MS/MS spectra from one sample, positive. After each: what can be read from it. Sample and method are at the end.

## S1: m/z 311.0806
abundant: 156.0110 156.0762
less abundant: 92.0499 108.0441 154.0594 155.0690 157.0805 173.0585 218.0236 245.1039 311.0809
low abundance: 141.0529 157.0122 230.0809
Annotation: Likely Sulfadimethoxine, COc1cc(NS(=O)(=O)c2ccc(N)cc2)nc(OC)n1 (C12H14N4O4S, [M+H]+). Likely class: Benzene and substituted derivatives. Elutes at 4.3 min.
Peaks: 92.0499 = C6H6N+ from *c1ccc(N)cc1 | 108.0441 = C6H6NO+ | 156.0110 = C6H6NO2S+ from *S(=O)(=O)c1ccc(N)cc1 | 156.0762 = C6H10N3O2+ from *Nc1cc(OC)nc(OC)n1 | 218.0236 = C6H8N3O4S+ from *S(=O)(=O)Nc1cc(OC)nc(OC)n1 | 245.1039 = C12H13N4O2+ | 311.0809 = precursor
Possible structures for C12H14N4O4S [M+H]+ (probability): Sulfadimethoxine, COc1cc(NS(=O)(=O)c2ccc(N)cc2)nc(OC)n1: 0.79 | sulphamoprine, COc1cc(OC)nc(NS(=O)(=O)c2ccc(N)cc2)n1: 0.09 | Sulfadoxine, COc1ncnc(NS(=O)(=O)c2ccc(N)cc2)c1OC: 0.05 | other: 0.07

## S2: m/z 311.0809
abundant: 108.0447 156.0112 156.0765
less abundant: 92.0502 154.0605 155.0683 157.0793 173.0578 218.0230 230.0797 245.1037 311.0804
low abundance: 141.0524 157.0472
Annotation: Likely Sulfadimethoxine, COc1cc(NS(=O)(=O)c2ccc(N)cc2)nc(OC)n1 (C12H14N4O4S, [M+H]+). Likely class: Benzene and substituted derivatives. Elutes at 4.3 min.
Peaks: 92.0502 = C6H6N+ from *c1ccc(N)cc1 | 108.0447 = C6H6NO+ | 154.0605 = C6H8N3O2+ from *Nc1cc(OC)nc(OC)n1 | 156.0112 = C6H6NO2S+ from *S(=O)(=O)c1ccc(N)cc1 | 156.0765 = C6H10N3O2+ from *Nc1cc(OC)nc(OC)n1 | 218.0230 = C6H8N3O4S+ from *S(=O)(=O)Nc1cc(OC)nc(OC)n1 | 245.1037 = C12H13N4O2+ | 311.0804 = precursor
Possible structures for C12H14N4O4S [M+H]+ (probability): Sulfadimethoxine, COc1cc(NS(=O)(=O)c2ccc(N)cc2)nc(OC)n1: 0.79 | sulphamoprine, COc1cc(OC)nc(NS(=O)(=O)c2ccc(N)cc2)n1: 0.09 | Sulfadoxine, COc1ncnc(NS(=O)(=O)c2ccc(N)cc2)c1OC: 0.05 | other: 0.07

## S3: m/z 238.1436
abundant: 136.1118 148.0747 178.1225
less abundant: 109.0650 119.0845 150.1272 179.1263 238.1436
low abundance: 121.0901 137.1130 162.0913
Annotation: Likely formula C13H19NO3 ([M+H]+, ion C13H20NO3+). Elutes at 5.4 min.
Peaks: 109.0650 = C7H9O+ | 136.1118 = C9H14N+ | 148.0747 = C9H10NO+ | 150.1272 = C10H16N+ | 178.1225 = C11H16NO+ | 238.1436 = precursor

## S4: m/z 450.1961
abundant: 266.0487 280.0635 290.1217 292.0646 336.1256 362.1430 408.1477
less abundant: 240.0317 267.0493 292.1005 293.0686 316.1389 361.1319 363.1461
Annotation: Ion formula probably C23H32NO6S+. Elutes at 5.9 min.
Peaks: 240.0317 = C10H10NO4S+ | 266.0487 = C12H12NO4S+ | 280.0635 = C13H14NO4S+ | 290.1217 = C16H20NO2S+ | 292.0646 = C14H14NO4S+ | 292.1005 = C15H18NO3S+ | 336.1256 = C17H22NO4S+ | 362.1430 = C19H24NO4S+ | 408.1477 = C20H26NO6S+

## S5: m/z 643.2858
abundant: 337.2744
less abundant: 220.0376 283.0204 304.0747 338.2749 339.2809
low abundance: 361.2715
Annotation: Likely formula C29H49O12P ([M+Na]+, ion C29H49NaO12P+). Likely class: Glycerophospholipids. A better scan would help confirm this. Elutes at 6.5 min.
Peaks: 337.2744 = C21H37O3+ | 361.2715 = C21H38NaO3+

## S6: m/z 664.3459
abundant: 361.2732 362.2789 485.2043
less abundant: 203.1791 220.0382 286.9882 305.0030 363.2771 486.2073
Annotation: Likely formula C31H54NO12P ([M+H]+, ion C31H55NO12P+). A better scan would help confirm this. Elutes at 6.6 min.
Peaks: 203.1791 = C15H23+ | 361.2732 = C23H37O3+
Possible structures for C31H54NO12P [M+H]+ (probability): CCCCCC=CCC=CCC=CCC=CCCCC(=O)OC(CO)COP(=O)(O)OCCNCC1(O)OCC(O)C(O)C1O (in silico): 0.10 | CCCCCC=CCC=CCC=CCC=CCCCC(=O)OCC(O)COP(=O)(O)OCCNCC1(O)OCC(O)C(O)C1O (in silico): 0.03 | other: 0.87

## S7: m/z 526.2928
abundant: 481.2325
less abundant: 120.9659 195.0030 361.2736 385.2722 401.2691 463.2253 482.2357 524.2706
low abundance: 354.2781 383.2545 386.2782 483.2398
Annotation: Ion formula C27H45NO7P+; adduct and structure open. A better scan would help confirm this. Elutes at 6.8 min.

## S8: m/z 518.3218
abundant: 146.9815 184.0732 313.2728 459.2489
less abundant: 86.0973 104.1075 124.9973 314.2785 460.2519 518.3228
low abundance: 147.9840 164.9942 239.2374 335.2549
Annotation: Likely the lipid LPC 16:0 (C24H50NO7P, [M+Na]+). Elutes at 6.9 min.
Peaks: 86.0973 = C5H12N+ | 104.1075 = C5H14NO+ | 146.9815 = C2H5NaO4P+ | 239.2374 = C16H31O+ | 313.2728 = C19H37O3+ | 459.2489 = C21H41NaO7P+ | 518.3228 = precursor

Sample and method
Source given for the study: food metagenome
Instrument: maXis
Sample metadata: extract: ethanol; material: food and beverage; method: C18 RP-UHPLC, Bruker maXis Impact Q-TOF, positive mode LC-MS/MS
Study: Global Foodomics dataset 3500
Tags: food
